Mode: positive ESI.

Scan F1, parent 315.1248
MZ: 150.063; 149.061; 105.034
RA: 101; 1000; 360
label: -; C9H9O2+ (loss of C9H10O3); C7H5O+
Annotation?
[M+H]+ of C18H18O5; probably Diethylene glycol dibenzoate, O=C(OCCOCCOC(=O)c1ccccc1)c1ccccc1 or a near isomer. Retention time: 4.9 min.
Possible structures for C18H18O5 [M+H]+ (probability): Diethylene glycol dibenzoate, O=C(OCCOCCOC(=O)c1ccccc1)c1ccccc1 (48%) | none of these (52%)

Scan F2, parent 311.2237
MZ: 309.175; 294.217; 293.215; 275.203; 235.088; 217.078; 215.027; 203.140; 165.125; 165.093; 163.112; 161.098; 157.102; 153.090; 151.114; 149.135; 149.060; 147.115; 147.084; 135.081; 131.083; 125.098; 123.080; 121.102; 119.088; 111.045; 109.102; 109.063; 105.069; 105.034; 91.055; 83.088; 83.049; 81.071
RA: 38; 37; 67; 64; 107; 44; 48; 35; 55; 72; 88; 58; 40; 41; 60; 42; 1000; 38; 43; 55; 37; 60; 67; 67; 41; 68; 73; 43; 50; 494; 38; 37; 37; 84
label: -; -; -; C18H27O2+ (loss of 2 H2O); -; -; -; -; -; C10H13O2+ (loss of C8H18O2); C11H15O+ (loss of C7H16O3); C11H13O+ (loss of C7H18O3); C12H13+ (loss of C6H18O4); C9H13O2+ (loss of C9H18O2); -; -; C9H9O2+ (loss of C9H22O2); -; -; C9H11O+ (loss of C9H20O3); -; -; C8H11O+ (loss of C10H20O3); C9H13+ (loss of C9H18O4); -; C6H7O2+; C8H13+; -; C8H9+; C7H5O+; -; -; -; C6H9+
Which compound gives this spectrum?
Best ion formula, uncertain: C18H31O4+. Retention time: 4.9 min.

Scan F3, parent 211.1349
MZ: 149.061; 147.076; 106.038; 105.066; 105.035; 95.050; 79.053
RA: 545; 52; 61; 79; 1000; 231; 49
label: C9H9O2+ (loss of C3H10O); -; -; -; C7H5O+ (loss of C5H14O2); C6H7O+ (loss of C6H12O2); C6H7+ (loss of C6H12O3)
Annotation?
Ion C12H19O3+, likely [M+H]+ of C12H18O3; structure open. This scan alone may not settle the call. Retention time: 5.0 min.

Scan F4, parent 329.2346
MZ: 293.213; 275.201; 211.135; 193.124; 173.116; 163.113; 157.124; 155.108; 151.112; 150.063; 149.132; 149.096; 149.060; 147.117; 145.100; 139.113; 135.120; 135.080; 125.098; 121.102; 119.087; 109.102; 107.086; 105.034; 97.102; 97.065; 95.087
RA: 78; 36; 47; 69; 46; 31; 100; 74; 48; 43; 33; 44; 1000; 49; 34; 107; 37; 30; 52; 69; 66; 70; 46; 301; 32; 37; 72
label: C18H29O3+ (loss of 2 H2O); -; C12H19O3+ (loss of C6H14O2); -; C9H17O3+ (loss of C9H16O2); -; C9H17O2+ (loss of C9H16O3); C9H15O2+ (loss of C9H18O3); C10H15O+ (loss of C8H18O4); -; -; C10H13O+ (loss of C8H20O4); C9H9O2+ (loss of C9H24O3); C11H15+ (loss of C7H18O5); -; C9H15O+ (loss of C9H18O4); -; -; C8H13O+; C9H13+; C9H11+; C8H13+; C8H11+; C7H5O+; -; -; C7H11+
Annotation?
A weak lead: FA 18:2;O3, C18H32O5, [M+H]+. Retention time: 5.0 min.

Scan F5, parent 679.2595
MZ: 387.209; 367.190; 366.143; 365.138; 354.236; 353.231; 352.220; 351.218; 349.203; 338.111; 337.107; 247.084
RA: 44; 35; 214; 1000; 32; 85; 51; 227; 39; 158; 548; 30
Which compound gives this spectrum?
Candidate ion formulas, none certain: C33H43O15+ (97% of fragment height). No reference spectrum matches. Retention time: 5.0 min.

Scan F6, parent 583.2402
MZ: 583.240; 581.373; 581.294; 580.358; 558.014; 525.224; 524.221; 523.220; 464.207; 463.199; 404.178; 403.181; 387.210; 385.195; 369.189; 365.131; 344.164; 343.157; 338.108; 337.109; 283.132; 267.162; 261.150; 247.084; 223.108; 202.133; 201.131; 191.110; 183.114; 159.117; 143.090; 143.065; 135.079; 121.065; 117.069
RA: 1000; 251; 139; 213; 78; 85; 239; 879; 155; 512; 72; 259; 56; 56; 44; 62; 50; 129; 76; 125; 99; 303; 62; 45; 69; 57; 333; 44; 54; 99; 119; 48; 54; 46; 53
label: C26H40NaO13+ (precursor); -; -; -; -; -; -; -; -; -; -; C15H31O12+ (loss of C11H9NaO); -; -; -; C11H25O13+; -; C13H27O10+; -; C11H22NaO10+; -; C15H23O4+; C16H21O3+; C10H15O7+; C14H16NaO+; -; -; -; -; C12H15+; -; -; -; C8H9O+; -
What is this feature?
Best ion formula, uncertain: C26H40NaO13+. This scan alone may not settle the call. Retention time: 5.0 min.

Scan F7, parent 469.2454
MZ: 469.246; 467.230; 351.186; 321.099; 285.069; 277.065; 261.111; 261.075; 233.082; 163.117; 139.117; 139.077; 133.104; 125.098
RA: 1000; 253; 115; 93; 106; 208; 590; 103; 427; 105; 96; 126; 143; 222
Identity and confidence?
Best ion formula, uncertain: C22H38NaO9+. Another ion of the same compound would help confirm this. Retention time: 5.1 min.

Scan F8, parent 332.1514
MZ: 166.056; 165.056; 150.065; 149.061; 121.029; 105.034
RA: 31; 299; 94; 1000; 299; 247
label: -; C9H9O3+ (*OCCOC(=O)c1ccccc1); -; C9H9O2+ (*CCOC(=O)c1ccccc1); C7H5O2+ (*OC(=O)c1ccccc1); C7H5O+ benzoyl
Identity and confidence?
Likely Diethylene glycol dibenzoate, O=C(OCCOCCOC(=O)c1ccccc1)c1ccccc1 (C18H18O5, [M+NH4]+). This scan alone may not settle the call. Retention time: 5.1 min.
Possible structures for C18H18O5 [M+NH4]+ (probability): Diethylene glycol dibenzoate, O=C(OCCOCCOC(=O)c1ccccc1)c1ccccc1 (81%) | none of these (19%)

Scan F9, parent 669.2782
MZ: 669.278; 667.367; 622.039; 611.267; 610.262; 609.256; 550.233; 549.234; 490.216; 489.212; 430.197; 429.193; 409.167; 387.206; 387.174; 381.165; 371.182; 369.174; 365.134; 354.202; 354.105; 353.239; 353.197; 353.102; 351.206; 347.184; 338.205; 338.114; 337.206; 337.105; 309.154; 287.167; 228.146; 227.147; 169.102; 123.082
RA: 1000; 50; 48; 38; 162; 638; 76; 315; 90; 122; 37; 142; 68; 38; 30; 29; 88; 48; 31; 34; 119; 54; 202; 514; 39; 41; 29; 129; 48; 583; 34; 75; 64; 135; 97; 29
label: C30H46NaO15+ (precursor); -; -; -; -; -; -; -; -; C24H34NaO9+ (loss of C6H12O6); -; -; -; C19H31O8+; -; C21H26NaO5+; -; C15H29O10+; -; -; -; -; -; -; -; -; -; -; -; -; C13H25O8+; C18H23O3+; -; -; C13H13+; C8H11O+
What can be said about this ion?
Best ion formula, uncertain: C30H46NaO15+. Retention time: 5.3 min.

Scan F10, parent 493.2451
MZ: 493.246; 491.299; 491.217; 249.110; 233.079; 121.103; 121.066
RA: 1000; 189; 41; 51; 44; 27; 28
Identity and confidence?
Best ion formula, uncertain: C24H38NaO9+. This scan alone may not settle the call. Retention time: 5.3 min.

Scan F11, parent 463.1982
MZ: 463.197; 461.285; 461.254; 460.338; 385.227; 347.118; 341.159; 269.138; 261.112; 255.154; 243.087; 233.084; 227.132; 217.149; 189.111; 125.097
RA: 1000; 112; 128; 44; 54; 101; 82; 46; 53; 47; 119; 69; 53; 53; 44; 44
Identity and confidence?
Best ion formula, uncertain: C22H32NaO9+. This scan alone may not settle the call. Retention time: 5.4 min.

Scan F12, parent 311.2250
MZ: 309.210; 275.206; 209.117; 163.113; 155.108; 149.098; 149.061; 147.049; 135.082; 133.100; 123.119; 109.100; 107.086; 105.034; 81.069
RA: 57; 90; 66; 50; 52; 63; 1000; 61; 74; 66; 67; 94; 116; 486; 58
label: -; -; C12H17O3+ (loss of C6H14O); C11H15O+ (loss of C7H16O3); C9H15O2+ (loss of C9H16O2); C10H13O+ (loss of C8H18O3); C9H9O2+ (loss of C9H22O2); -; C9H11O+ (loss of C9H20O3); C10H13+ (loss of C8H18O4); C9H15+ (loss of C9H16O4); C8H13+; C8H11+; C7H5O+; C6H9+
Identity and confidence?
Ion C18H31O4+, likely [M+H]+ of C18H30O4; structure open. Retention time: 5.5 min.

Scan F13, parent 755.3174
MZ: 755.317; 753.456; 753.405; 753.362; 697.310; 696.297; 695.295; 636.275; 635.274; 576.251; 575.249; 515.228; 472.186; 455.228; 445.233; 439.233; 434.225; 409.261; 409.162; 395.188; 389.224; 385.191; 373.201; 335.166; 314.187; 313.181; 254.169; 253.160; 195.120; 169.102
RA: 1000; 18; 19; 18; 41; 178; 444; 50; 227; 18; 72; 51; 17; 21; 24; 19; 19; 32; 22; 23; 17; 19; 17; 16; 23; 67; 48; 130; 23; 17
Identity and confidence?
Losses from the precursor: C2H4O2 to 695.295, C6H12O6 to 575.249. Candidate ion formulas, none certain: C30H51N4O18+ (100% of fragment height). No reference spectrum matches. Retention time: 5.5 min.

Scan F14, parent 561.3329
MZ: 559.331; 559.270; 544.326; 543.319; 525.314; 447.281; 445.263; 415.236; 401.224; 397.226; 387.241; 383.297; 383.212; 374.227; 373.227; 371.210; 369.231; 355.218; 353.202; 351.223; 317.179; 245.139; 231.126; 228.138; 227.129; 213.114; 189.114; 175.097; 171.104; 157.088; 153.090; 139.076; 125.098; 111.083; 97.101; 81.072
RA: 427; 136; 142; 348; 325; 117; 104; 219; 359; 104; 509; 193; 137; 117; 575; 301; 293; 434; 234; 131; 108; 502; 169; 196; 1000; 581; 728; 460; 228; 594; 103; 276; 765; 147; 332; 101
label: -; -; -; C28H47O10+ (loss of H2O); -; -; -; C21H35O8+ (loss of C7H14O3); -; C21H33O7+ (loss of C7H16O4); C20H35O7+ (loss of C8H14O4); C26H39O2+ (loss of C2H10O9); C20H31O7+ (loss of C8H18O4); -; -; C19H31O7+ (loss of C9H18O4); C20H33O6+ (loss of C8H16O5); -; -; -; -; C12H21O5+; -; -; C12H19O4+; C11H17O4+; C9H17O4+; C8H15O4+; -; C8H13O3+; C9H13O2+; C8H11O2+; C8H13O+; -; C7H13+; C6H9+
What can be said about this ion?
Best ion formula, uncertain: C28H49O11+. Retention time: 5.5 min.

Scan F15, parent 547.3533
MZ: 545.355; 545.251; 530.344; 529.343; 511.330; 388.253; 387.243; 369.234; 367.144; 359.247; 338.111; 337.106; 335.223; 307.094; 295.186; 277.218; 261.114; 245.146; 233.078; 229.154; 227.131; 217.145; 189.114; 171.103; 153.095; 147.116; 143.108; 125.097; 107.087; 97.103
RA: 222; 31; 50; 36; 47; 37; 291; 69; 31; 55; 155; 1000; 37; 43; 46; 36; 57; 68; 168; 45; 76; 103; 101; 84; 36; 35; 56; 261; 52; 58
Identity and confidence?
Best ion formula, uncertain: C28H51O10+. This scan alone may not settle the call. Retention time: 5.6 min.

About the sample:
Organism or sample type: Homo sapiens
Mass spectrometer: maXis
Preparation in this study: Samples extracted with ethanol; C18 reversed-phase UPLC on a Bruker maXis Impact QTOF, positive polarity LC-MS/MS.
Run details: clinical group: healthy late preterm infant; material: skin swab; method: C18 RP-UPLC maXis Impact positive mode
Repository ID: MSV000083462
